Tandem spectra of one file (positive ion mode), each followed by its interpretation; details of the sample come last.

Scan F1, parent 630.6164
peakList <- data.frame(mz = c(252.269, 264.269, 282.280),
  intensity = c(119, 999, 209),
  annotation = c("C17H34N+", "C18H34N+", "C18H36NO+"))
Assignment: Tentatively the lipid Cer 42:2;O2 (C42H81NO3, [M+H-H2O]+). RT = 63.8 min

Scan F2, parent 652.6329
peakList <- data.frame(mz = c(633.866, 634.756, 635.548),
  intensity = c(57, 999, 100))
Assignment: Likely inorganic or metal-containing ion. RT = 63.8 min

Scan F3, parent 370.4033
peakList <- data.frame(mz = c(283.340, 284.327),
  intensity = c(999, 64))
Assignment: The ion is C24H52NO+. This scan alone may not settle the call. Some main peaks are unassigned, so the spectrum may be mixed. RT = 63.9 min

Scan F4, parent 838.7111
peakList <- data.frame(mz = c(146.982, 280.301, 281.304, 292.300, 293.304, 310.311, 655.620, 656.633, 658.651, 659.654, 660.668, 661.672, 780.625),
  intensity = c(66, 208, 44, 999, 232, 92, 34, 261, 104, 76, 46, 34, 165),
  annotation = c(NA, "C19H38N+", NA, "C20H38N+", NA, "C20H40NO+", NA, "C44H82NO2+", "C44H84NO2+", NA, "C44H86NO2+", NA, NA))
Assignment: Tentatively the lipid HexCer 44:2;O2 (C50H95NO8, [M+H]+). RT = 64.4 min

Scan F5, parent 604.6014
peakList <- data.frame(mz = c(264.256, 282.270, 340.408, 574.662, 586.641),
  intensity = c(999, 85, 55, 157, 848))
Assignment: The ion is C40H78NO2+. This scan alone may not settle the call. Some main peaks are unassigned, so the spectrum may be mixed. RT = 63.8 min

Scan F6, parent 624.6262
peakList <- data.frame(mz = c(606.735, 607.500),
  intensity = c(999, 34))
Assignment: The ion is C40H82NO3+. This scan alone may not settle the call. Some main peaks are unassigned, so the spectrum may be mixed. RT = 64.4 min

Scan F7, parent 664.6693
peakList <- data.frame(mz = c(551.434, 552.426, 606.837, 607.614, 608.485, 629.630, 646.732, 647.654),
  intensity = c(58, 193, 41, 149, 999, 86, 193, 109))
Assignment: Likely inorganic or metal-containing ion. This scan alone may not settle the call. RT = 64.1 min

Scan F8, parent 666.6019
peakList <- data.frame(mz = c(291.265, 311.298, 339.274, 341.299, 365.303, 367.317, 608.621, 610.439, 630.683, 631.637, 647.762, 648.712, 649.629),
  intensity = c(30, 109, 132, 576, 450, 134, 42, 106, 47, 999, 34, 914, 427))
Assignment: Tentative composition C41H80NO5+. Some main peaks are unassigned, so the spectrum may be mixed. RT = 63.8 min

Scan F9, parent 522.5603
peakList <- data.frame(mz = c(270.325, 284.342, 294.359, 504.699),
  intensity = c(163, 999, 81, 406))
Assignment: Tentative composition C35H72NO+. This scan alone may not settle the call. RT = 64.3 min

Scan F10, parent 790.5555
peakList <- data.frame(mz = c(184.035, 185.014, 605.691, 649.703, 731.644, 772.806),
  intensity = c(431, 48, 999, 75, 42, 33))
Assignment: The ion is C42H81NO10P+. This scan alone may not settle the call. Some main peaks are unassigned, so the spectrum may be mixed. RT = 64.4 min

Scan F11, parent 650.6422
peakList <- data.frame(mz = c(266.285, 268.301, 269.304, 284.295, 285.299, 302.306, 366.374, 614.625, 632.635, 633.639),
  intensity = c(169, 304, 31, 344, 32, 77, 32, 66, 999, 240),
  annotation = c("C18H36N+", "C18H38N+", NA, "C18H38NO+", NA, "C18H40NO2+", NA, "C42H80NO+ (2 H2O lost)", "C42H82NO2+ (H2O lost)", NA))
Assignment: Tentatively the lipid Cer 42:1;O2 (C42H83NO3, [M+H]+). RT = 64.4 min

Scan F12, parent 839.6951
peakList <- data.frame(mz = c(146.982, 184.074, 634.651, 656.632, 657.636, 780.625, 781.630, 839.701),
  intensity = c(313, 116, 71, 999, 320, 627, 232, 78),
  annotation = c("C2H5NaO4P+", NA, "C42H84NO2+", NA, NA, "C44H88NNaO6P+ (C3H9N lost)", NA, "C47H97N2NaO6P+ precursor"))
Assignment: Likely formula C47H97N2O6P ([M+Na]+, ion C47H97N2NaO6P+). Class: Sphingolipids. RT = 64.0 min

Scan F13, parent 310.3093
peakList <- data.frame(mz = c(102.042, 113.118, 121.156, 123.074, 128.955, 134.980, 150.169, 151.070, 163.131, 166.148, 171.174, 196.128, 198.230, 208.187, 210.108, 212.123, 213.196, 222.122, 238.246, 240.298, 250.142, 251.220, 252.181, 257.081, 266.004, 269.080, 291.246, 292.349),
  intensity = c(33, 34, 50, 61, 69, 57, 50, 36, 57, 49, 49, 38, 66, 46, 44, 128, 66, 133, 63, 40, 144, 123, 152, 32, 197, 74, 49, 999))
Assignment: Tentative composition C20H40NO+. This scan alone may not settle the call. Some main peaks are unassigned, so the spectrum may be mixed. RT = 63.9 min

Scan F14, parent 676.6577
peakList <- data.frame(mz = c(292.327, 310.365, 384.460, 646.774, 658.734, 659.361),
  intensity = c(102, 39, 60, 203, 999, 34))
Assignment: The ion is C44H86NO3+. This scan alone may not settle the call. Some main peaks are unassigned, so the spectrum may be mixed. RT = 64.5 min

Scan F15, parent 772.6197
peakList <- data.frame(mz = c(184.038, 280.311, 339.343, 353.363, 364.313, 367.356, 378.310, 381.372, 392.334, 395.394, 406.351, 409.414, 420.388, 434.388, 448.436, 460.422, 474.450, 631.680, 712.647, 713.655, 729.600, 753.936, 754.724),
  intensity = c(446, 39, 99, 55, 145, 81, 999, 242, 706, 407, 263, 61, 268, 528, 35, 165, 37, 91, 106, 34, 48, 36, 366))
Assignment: Tentative composition C44H87NO7P+. This scan alone may not settle the call. RT = 64.0 min

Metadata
Organism or sample type: Homo sapiens
Mass spectrometer: LTQ Orbitrap Velos
Preparation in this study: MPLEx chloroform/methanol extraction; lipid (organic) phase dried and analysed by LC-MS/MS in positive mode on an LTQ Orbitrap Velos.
Treatment: icMERS-CoV infection
Material: Calu-3 2B4 cells
Time: 7 hours
Method: lipidomics, positive mode
Data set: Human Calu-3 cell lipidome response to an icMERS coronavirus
